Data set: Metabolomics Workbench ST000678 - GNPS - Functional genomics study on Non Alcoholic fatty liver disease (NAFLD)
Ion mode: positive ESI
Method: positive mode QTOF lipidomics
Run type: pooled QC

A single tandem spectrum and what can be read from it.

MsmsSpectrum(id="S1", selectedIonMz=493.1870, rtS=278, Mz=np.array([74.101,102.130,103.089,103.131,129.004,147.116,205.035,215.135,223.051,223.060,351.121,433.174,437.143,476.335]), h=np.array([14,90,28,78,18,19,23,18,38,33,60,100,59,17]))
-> Low-mass fragments fit 147.116 C11H15+.
